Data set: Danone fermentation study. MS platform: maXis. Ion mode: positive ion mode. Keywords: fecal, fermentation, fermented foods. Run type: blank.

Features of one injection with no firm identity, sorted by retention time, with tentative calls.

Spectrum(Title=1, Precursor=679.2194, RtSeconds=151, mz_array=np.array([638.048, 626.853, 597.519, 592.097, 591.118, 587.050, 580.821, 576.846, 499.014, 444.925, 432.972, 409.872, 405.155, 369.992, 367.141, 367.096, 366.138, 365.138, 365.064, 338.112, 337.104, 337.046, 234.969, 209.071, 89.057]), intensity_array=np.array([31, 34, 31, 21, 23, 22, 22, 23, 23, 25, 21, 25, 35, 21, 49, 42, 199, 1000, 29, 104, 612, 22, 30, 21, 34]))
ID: Formula candidates: C27H39N2O18+ 0.34. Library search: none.

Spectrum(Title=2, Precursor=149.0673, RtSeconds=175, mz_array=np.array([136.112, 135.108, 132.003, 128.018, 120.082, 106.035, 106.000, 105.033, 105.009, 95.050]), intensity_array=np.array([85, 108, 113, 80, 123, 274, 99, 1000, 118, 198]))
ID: By mass alone: 95.050 C6H7O+. No confident formula. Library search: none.

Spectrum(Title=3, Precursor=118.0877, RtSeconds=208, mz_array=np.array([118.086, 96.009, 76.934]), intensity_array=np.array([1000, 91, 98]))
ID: Best ion formula, uncertain: C5H12NO2+.

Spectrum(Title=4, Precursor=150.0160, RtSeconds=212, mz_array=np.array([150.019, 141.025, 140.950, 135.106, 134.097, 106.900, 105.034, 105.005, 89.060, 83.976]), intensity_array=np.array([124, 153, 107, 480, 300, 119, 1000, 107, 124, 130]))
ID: No confident formula. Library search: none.

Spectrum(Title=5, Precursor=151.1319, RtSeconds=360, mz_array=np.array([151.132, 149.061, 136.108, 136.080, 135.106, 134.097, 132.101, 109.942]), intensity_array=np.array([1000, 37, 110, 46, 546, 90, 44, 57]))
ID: Best ion formula, uncertain: C10H16N+. The selected precursor is its M+1 isotope peak.

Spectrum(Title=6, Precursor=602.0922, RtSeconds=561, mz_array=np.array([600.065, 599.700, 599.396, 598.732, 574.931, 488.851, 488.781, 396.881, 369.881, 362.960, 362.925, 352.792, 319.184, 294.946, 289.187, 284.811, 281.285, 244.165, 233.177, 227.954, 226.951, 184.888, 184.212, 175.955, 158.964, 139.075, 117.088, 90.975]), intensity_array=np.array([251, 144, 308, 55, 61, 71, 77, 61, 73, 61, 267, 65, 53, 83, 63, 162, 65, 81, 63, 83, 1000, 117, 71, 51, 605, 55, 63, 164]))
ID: Reads as inorganic or metal-containing ion.

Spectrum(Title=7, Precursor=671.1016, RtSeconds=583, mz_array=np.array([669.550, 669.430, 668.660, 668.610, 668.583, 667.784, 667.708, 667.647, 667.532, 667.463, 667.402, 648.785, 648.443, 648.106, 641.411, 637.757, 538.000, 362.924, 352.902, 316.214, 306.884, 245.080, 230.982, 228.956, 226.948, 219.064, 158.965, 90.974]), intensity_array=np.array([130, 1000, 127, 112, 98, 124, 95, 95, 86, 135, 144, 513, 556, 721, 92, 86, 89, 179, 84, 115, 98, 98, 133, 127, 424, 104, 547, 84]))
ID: Reads as inorganic or metal-containing ion.
